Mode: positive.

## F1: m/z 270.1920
peaks = [(270.1927,18,"C12H24N5O2+ precursor"),(253.1664,5),(212.1467,13),(211.1435,100,"C11H19N2O2+"),(210.1597,3),(184.1518,7),(183.1486,64,"C10H19N2O+"),(182.1643,3),(166.1217,6,"C10H16NO+"),(141.1011,9,"C7H13N2O+"),(138.1270,6,"C9H16N+"),(113.1068,4),(98.0598,11,"C5H8NO+")]
[M+H]+ of C12H23N5O2; a weak lead is cyclo(L-Leu-Arg), CC(C)CC1NC(=O)C(CCCNC(=N)N)NC1=O or something close to it. Class: Carboxylic acids and derivatives. Confidence 0.51. Observed at 3.2 min.
Candidates for C12H23N5O2 [M+H]+, with the chance of each: cyclo(L-Leu-Arg), CC(C)CC1NC(=O)C(CCCNC(=N)N)NC1=O (36%) | CCC(C)C1NC(=O)C(CCCNC(=N)N)NC1=O (in silico) (8%) | something else (56%)

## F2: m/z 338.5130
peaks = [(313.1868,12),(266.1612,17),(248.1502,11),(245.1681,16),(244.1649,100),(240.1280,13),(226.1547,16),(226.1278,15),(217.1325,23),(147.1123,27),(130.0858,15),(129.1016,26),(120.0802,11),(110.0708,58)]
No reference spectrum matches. Formula: undetermined. Small ions: 130.0858 C6H12NO2+, 129.1016 C6H13N2O+, 120.0802 C8H10N+, 110.0708 C5H8N3+. Commonly read as 110.0708 (histidine immonium), though other structures fit. Observed at 3.6 min.

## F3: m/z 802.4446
peaks = [(802.4439,63,"C38H60N9O10+ precursor"),(560.3246,6),(559.3229,19),(531.3275,6),(505.2484,10),(504.2440,36,"C24H34N5O7+"),(407.1916,7),(396.2610,4),(299.2070,10,"C14H27N4O3+"),(281.1977,4),(261.1229,7,"C14H17N2O3+"),(245.1318,11),(244.1287,100),(147.0760,4,"C5H11N2O3+")]
[M+H]+ of C38H59N9O10; a weak lead is CC(NC(=O)C(N)CCCCN)C(=O)NC(C(=O)N1CCCC1C(=O)NC(Cc1ccc(O)cc1)C(=O)N1CCCC1C(=O)NC(CCC(N)=O)C(=O)O)C(C)C or something close to it. Class: Carboxylic acids and derivatives. Confidence 0.52. Observed at 3.7 min.
Candidates for C38H59N9O10 [M+H]+, with the chance of each: CC(NC(=O)C(N)CCCCN)C(=O)NC(C(=O)N1CCCC1C(=O)NC(Cc1ccc(O)cc1)C(=O)N1CCCC1C(=O)NC(CCC(N)=O)C(=O)O)C(C)C (52%) | CC(N)C(=O)NC(CCCCN)C(=O)NC(C(=O)N1CCCC1C(=O)NC(Cc1ccc(O)cc1)C(=O)N1CCCC1C(=O)NC(CCC(N)=O)C(=O)O)C(C)C (in silico) (4%) | something else (44%)

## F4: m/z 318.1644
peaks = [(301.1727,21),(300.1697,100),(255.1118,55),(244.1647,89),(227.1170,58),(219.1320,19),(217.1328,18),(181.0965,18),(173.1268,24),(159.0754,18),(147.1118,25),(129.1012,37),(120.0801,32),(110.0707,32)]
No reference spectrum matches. Formula: undetermined. Small ions: 159.0754 C6H11N2O3+, 147.1118 C6H15N2O2+, 120.0801 C8H10N+, 110.0707 C5H8N3+. Commonly read as 120.0801 (phenylalanine immonium), 110.0707 (histidine immonium), though other structures fit. Observed at 3.7 min.

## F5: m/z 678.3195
peaks = [(678.3194,58,"C29H44N9O10+ precursor"),(436.2012,16),(435.1978,66),(418.1901,16),(417.1876,65),(407.2031,45),(389.1922,26,"C18H25N6O4+"),(332.1446,23),(323.1164,14),(322.1139,82),(304.1036,72),(244.1286,100),(235.0825,43),(147.0755,13,"C5H11N2O3+")]
Ion formula probably C29H44N9O10+. Confidence 0.61. Observed at 3.7 min.

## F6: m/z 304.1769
peaks = [(304.1765,16,"C15H22N5O2+ precursor"),(287.1465,5),(246.1307,16),(245.1275,100,"C14H17N2O2+"),(244.1433,3),(218.1351,7),(217.1328,46,"C13H17N2O+"),(200.1061,16,"C13H14NO+"),(175.0856,10,"C10H11N2O+"),(172.1106,6,"C12H14N+"),(129.1016,5,"C6H13N2O+"),(120.0792,9),(110.0700,7,"C5H8N3+"),(98.0595,7,"C5H8NO+")]
[M+H]+ of C15H21N5O2; probably N=C(N)NCCCC1NC(=O)C(Cc2ccccc2)NC1=O or a near isomer. Class: Carboxylic acids and derivatives. Confidence 0.74. Observed at 3.4 min.
Candidates for C15H21N5O2 [M+H]+, with the chance of each: N=C(N)NCCCC1NC(=O)C(Cc2ccccc2)NC1=O (74%) | something else (26%)

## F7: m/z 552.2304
peaks = [(366.1653,4),(244.1302,5),(233.1287,3),(227.1130,14,"C9H15N4O3+"),(213.0863,10,"C9H13N2O4+"),(204.1053,10),(203.1019,100,"C8H15N2O4+"),(187.0701,6,"C7H11N2O4+"),(185.0916,5,"C8H13N2O3+"),(159.0762,9,"C6H11N2O3+"),(137.0777,5),(136.0747,57,"C8H10NO+"),(129.1013,6,"C6H13N2O+"),(110.0701,11,"C5H8N3+")]
[M+H]+ of C24H33N5O10; a weak lead is CC(NC(=O)C(N)CC(=O)O)C(=O)NC(Cc1ccc(O)cc1)C(=O)N1CCCC1C(=O)NC(CO)C(=O)O or something close to it. Class: Polypeptides. Confidence 0.53. Observed at 3.7 min.
Candidates for C24H33N5O10 [M+H]+, with the chance of each: CC(NC(=O)C(N)CC(=O)O)C(=O)NC(Cc1ccc(O)cc1)C(=O)N1CCCC1C(=O)NC(CO)C(=O)O (53%) | something else (47%)

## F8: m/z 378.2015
peaks = [(236.1473,3),(235.1436,27,"C13H19N2O2+"),(215.1390,2),(190.1221,4),(137.0778,7),(136.0748,100,"C8H10NO+"),(129.1016,3),(119.0488,3),(116.0699,19,"C5H10NO2+")]
[M+H]+ of C19H27N3O5; probably Tyr-Val-Pro, CC(C)C(NC(=O)C(N)Cc1ccc(O)cc1)C(=O)N1CCCC1C(=O)O or a near isomer. Class: Carboxylic acids and derivatives. Confidence 0.79. Observed at 3.8 min.
Candidates for C19H27N3O5 [M+H]+, with the chance of each: Tyr-Val-Pro, CC(C)C(NC(=O)C(N)Cc1ccc(O)cc1)C(=O)N1CCCC1C(=O)O (79%) | something else (21%)

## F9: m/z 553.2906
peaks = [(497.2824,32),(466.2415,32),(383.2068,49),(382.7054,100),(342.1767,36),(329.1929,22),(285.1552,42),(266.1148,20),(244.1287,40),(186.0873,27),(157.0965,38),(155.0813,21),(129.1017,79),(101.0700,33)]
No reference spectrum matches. Formula: undetermined. Small ions: 157.0965 C7H13N2O2+, 155.0813 C7H11N2O2+, 129.1017 C6H13N2O+, 101.0700 C4H9N2O+. Observed at 3.6 min.

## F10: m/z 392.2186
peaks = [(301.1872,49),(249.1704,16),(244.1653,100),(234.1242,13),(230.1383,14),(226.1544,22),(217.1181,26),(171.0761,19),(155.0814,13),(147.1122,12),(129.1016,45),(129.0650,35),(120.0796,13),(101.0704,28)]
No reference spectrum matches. Formula: undetermined. Small ions: 147.1122 C6H15N2O2+, 129.1016 C6H13N2O+, 129.0650 C5H9N2O2+, 120.0796 C8H10N+, 101.0704 C4H9N2O+. Observed at 3.6 min.

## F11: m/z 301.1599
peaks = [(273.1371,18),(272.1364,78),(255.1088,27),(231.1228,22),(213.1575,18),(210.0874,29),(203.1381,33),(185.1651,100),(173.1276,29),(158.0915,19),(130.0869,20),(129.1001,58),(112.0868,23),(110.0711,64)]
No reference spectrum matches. Formula: undetermined. Small ions: 158.0915 C6H12N3O2+. Observed at 3.3 min.

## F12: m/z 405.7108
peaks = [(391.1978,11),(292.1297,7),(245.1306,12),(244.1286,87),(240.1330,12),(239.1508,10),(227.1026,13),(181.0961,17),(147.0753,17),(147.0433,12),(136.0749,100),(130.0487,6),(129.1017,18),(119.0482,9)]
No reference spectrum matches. Formula: undetermined. Small ions: 147.0753 C5H11N2O3+, 136.0749 C8H10NO+, 130.0487 C5H8NO3+, 129.1017 C6H13N2O+. Commonly read as 136.0749 (tyrosine immonium), though other structures fit. Observed at 3.8 min.

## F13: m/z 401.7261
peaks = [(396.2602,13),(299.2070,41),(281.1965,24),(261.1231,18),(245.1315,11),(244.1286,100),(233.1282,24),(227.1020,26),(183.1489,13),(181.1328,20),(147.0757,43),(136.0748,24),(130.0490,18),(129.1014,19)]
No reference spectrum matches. Formula: undetermined. Small ions: 147.0757 C5H11N2O3+, 130.0490 C5H8NO3+. Observed at 3.7 min.

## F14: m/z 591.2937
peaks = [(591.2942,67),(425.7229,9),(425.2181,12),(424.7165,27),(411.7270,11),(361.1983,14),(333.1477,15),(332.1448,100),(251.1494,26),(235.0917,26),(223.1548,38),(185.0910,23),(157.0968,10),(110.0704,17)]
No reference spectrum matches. Formula: undetermined. Small ions: 157.0968 C7H13N2O2+, 110.0704 C5H8N3+. Commonly read as 110.0704 (histidine immonium), though other structures fit. Observed at 3.5 min.

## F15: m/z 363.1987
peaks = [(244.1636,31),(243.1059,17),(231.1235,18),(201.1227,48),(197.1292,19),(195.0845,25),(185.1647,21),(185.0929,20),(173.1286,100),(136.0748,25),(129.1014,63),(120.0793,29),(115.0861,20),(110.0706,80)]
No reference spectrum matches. Formula: undetermined. Small ions: 115.0861 C5H11N2O+, 110.0706 C5H8N3+. Commonly read as 110.0706 (histidine immonium), though other structures fit. Observed at 3.5 min.

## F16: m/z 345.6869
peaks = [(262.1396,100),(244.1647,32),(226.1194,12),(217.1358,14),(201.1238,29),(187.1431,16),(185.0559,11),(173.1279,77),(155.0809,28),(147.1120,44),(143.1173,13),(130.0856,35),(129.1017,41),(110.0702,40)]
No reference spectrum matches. Formula: undetermined. Small ions: 143.1173 C7H15N2O+, 130.0856 C6H12NO2+, 129.1017 C6H13N2O+, 110.0702 C5H8N3+. Commonly read as 110.0702 (histidine immonium), though other structures fit. Observed at 3.2 min.

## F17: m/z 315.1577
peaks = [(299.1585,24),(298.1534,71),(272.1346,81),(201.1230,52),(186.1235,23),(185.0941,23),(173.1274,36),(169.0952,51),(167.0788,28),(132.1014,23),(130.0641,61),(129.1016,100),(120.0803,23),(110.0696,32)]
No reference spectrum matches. Formula: undetermined. Small ions: 132.1014 C6H14NO2+, 130.0641 C9H8N+, 129.1016 C6H13N2O+, 120.0803 C8H10N+. Commonly read as 130.0641 (indole methylene), 120.0803 (phenylalanine immonium), though other structures fit. Observed at 3.3 min.

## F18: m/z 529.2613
peaks = [(244.1288,54,"C10H18N3O4+"),(226.1182,12,"C10H16N3O3+"),(203.1024,11),(188.1103,12),(187.1072,100,"C8H15N2O3+"),(187.0706,28,"C7H11N2O4+"),(185.0911,7,"C8H13N2O3+"),(159.0750,21,"C6H11N2O3+"),(156.0777,8),(155.0814,38,"C7H11N2O2+"),(141.0647,10,"C6H9N2O2+"),(129.1014,25,"C6H13N2O+"),(127.0855,18,"C6H11N2O+"),(110.0706,17,"C5H8N3+")]
Ion formula probably C22H37N6O9+. Confidence 0.67. Observed at 3.5 min.
Candidates for C22H36N6O9 [M+H]+, with the chance of each: CC(NC(=O)C1CCCN1C(=O)CNC(=O)C(NC(=O)C(CCC(=O)O)NC(=O)CN)C(C)C)C(=O)O (in silico) (12%) | something else (88%)

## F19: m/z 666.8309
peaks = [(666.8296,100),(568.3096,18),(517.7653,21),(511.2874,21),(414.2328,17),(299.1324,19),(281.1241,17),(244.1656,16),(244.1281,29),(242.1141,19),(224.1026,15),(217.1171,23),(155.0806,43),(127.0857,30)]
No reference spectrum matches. Formula: undetermined. Small ions: 155.0806 C7H11N2O2+. Observed at 3.6 min.

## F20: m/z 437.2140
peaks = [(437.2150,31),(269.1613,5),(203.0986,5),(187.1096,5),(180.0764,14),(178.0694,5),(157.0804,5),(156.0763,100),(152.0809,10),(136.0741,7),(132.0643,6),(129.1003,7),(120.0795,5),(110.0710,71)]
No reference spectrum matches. Tentative formulas, best first: C19H29N6O6+ 0.23. Small ions: 152.0809 C7H10N3O+, 132.0643 C5H10NO3+, 110.0710 C5H8N3+. Commonly read as 110.0710 (histidine immonium), though other structures fit. Observed at 3.1 min.

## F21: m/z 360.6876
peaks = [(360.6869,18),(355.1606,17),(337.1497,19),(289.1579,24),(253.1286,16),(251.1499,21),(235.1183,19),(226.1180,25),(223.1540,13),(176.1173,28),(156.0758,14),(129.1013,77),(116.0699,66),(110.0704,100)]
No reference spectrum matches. Formula: undetermined. Small ions: 156.0758 C6H10N3O2+, 116.0699 C5H10NO2+, 110.0704 C5H8N3+. Commonly read as 110.0704 (histidine immonium), though other structures fit. Observed at 3.6 min.

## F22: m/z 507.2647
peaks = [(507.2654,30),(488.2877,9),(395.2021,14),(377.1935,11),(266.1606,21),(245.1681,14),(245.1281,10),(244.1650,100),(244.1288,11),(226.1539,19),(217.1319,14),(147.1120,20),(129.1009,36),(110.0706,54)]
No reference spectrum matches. Formula: undetermined. Small ions: 147.1120 C6H15N2O2+, 110.0706 C5H8N3+. Commonly read as 110.0706 (histidine immonium), though other structures fit. Observed at 3.7 min.

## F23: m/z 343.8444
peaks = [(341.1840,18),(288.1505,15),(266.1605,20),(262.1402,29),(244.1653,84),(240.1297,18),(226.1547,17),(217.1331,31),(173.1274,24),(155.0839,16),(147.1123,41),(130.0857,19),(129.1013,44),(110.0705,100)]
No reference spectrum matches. Formula: undetermined. Small ions: 130.0857 C6H12NO2+, 110.0705 C5H8N3+. Commonly read as 110.0705 (histidine immonium), though other structures fit. Observed at 3.4 min.

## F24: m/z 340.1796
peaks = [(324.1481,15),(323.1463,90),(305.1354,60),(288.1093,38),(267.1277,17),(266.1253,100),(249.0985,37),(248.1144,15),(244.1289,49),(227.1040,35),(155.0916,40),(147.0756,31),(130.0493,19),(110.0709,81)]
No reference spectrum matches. Formula: undetermined. Small ions: 155.0916 C6H11N4O+, 130.0493 C5H8NO3+, 110.0709 C5H8N3+. Commonly read as 110.0709 (histidine immonium), though other structures fit. Observed at 3.4 min.

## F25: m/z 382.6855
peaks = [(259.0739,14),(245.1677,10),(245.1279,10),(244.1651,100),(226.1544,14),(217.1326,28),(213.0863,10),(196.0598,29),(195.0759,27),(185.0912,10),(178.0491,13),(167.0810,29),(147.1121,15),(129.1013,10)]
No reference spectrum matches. Formula: undetermined. Small ions: 167.0810 C8H11N2O2+, 147.1121 C6H15N2O2+. Observed at 3.7 min.

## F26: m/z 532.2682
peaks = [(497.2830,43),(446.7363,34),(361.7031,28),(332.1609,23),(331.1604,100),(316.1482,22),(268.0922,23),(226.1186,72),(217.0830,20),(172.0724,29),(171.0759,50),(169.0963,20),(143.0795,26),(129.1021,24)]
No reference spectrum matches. Formula: undetermined. Small ions: 171.0759 C7H11N2O3+, 169.0963 C8H13N2O2+, 129.1021 C6H13N2O+. Observed at 3.4 min.

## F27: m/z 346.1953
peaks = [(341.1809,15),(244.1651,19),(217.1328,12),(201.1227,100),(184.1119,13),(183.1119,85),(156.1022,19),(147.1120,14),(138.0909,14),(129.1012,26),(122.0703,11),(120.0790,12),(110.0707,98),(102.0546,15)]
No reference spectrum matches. Formula: undetermined. Small ions: 147.1120 C6H15N2O2+, 138.0909 C8H12NO+, 122.0703 C6H8N3+, 110.0707 C5H8N3+, 102.0546 C4H8NO2+. Commonly read as 110.0707 (histidine immonium), though other structures fit. Observed at 3.4 min.

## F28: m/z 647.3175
peaks = [(647.3163,72,"C26H47N8O9S+ precursor"),(585.3265,4),(584.3228,31),(583.3184,100),(567.2974,4),(566.2927,18),(556.2927,7),(470.2353,12),(272.1347,13,"C10H18N5O4+"),(255.1081,11),(244.1398,16,"C9H18N5O3+"),(229.1541,13,"C11H21N2O3+"),(227.1142,7),(157.1072,4,"C6H13N4O+")]
Ion formula probably C26H47N8O9S+. Confidence 0.87. Observed at 3.3 min.

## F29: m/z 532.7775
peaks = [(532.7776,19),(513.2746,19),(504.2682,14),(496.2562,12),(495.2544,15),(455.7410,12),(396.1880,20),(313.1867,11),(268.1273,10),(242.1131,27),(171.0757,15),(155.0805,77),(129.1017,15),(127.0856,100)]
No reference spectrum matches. Formula: undetermined. Small ions: 171.0757 C7H11N2O3+, 129.1017 C6H13N2O+. Observed at 3.6 min.

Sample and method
Instrument: maXis
Study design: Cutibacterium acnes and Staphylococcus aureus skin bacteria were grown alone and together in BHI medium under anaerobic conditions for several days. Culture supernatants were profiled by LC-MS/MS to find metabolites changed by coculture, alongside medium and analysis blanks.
Time: day 9
Medium: BHI broth, anaerobic
Run type: medium control
Extract: methanol-water (4:1)
Study: C.acnes and S.aureus BHI coculture
